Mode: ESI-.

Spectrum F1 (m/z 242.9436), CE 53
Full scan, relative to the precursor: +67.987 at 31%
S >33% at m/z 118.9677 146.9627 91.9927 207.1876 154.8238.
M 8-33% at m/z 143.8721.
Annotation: Reads as inorganic or metal-containing ion. RT = 1217 s

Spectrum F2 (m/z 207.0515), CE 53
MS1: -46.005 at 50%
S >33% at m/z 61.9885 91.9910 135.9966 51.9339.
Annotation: Best ion formula, uncertain: C7H11O7-. A better scan would help confirm this. Some main peaks are unassigned, so the spectrum may be mixed. RT = 1216 s

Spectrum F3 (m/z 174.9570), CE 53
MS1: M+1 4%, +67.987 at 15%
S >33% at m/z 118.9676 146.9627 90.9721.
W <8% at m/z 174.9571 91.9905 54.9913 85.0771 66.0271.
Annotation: Probably not a sample metabolite as such: calcium adduct ion, CaC3H3O6-. RT = 1225 s

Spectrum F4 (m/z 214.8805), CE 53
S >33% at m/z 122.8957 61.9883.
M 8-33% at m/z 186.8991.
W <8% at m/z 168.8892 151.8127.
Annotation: Reads as inorganic or metal-containing ion. RT = 1245 s

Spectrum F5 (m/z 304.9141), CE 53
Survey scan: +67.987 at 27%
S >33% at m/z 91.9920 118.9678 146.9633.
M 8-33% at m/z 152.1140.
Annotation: Reads as inorganic or metal-containing ion. A better scan would help confirm this. RT = 1229 s

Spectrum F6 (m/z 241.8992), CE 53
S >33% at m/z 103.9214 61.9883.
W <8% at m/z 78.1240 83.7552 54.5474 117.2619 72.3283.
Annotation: Reads as inorganic or metal-containing ion. A better scan would help confirm this. RT = 1252 s

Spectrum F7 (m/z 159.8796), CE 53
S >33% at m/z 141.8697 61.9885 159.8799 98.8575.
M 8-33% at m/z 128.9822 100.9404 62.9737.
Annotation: Reads as inorganic or metal-containing ion. RT = 1226 s

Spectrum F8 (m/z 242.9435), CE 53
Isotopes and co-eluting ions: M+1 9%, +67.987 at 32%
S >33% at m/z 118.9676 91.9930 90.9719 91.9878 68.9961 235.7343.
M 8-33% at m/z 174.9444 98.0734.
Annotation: Reads as inorganic or metal-containing ion. RT = 1242 s

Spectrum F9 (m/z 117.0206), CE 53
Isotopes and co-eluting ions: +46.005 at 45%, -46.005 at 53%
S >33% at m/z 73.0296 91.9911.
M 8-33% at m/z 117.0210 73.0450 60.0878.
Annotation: Best ion formula, uncertain: C5HN4-. Another ion of the same compound would help confirm this. RT = 1242 s

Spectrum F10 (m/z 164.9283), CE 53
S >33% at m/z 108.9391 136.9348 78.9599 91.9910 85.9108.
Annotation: Reads as inorganic or metal-containing ion. The spectrum may be mixed. RT = 1226 s

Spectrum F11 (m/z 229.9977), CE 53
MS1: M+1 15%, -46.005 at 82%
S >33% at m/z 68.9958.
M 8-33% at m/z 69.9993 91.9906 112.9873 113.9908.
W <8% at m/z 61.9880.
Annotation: Best ion formula, uncertain: C4H3F6O4-. The selected precursor is its M+1 isotope peak. RT = 1238 s

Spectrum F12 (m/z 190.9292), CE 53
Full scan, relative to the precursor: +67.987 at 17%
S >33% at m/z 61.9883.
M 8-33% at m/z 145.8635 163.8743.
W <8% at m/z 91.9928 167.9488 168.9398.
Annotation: Reads as inorganic or metal-containing ion. A better scan would help confirm this. RT = 1216 s

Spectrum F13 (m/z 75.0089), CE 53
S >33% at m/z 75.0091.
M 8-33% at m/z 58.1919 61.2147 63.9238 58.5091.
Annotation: Composition C2H3O3-; not identified further. A better scan would help confirm this. RT = 1248 s

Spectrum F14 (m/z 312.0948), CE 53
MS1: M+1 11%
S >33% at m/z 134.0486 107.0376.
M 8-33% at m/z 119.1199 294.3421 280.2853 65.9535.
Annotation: Best ion formula, uncertain: C11H14N5O6-. RT = 1242 s.
Structure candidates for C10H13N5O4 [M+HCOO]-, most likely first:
  30% Adenosine, Nc1ncnc2c1ncn2C1OC(CO)C(O)C1O
  70% something else

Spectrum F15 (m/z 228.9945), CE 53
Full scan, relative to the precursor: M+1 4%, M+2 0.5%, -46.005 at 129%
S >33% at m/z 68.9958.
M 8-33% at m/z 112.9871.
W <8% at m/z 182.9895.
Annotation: Best ion formula, uncertain: C4H3F6O4-. RT = 1235 s

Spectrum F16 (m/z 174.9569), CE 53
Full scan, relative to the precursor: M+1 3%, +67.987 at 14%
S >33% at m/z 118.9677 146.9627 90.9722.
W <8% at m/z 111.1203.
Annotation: Probably not a sample metabolite as such: calcium adduct ion, CaC3H3O6-. RT = 1248 s

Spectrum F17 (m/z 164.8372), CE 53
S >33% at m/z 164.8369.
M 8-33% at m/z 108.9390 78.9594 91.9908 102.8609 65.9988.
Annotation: Reads as inorganic or metal-containing ion. RT = 1232 s

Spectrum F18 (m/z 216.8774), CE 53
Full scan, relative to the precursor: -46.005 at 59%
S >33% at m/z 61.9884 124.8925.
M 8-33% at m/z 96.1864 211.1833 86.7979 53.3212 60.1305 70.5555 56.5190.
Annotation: Reads as inorganic or metal-containing ion. A better scan would help confirm this. RT = 1239 s

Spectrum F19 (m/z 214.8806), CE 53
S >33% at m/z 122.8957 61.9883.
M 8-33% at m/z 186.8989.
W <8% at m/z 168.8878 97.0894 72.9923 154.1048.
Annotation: Reads as inorganic or metal-containing ion. RT = 1222 s

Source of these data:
Acquired on: Thermo Q Exactive Orbitrap
Run type: pooled QC
Run details: chromatography: HILIC; Merck SeQuant ZIC-HILIC (150 x 2.1 mm, 5 µm); sample source: Quality Control; material: Duodenum
Dataset: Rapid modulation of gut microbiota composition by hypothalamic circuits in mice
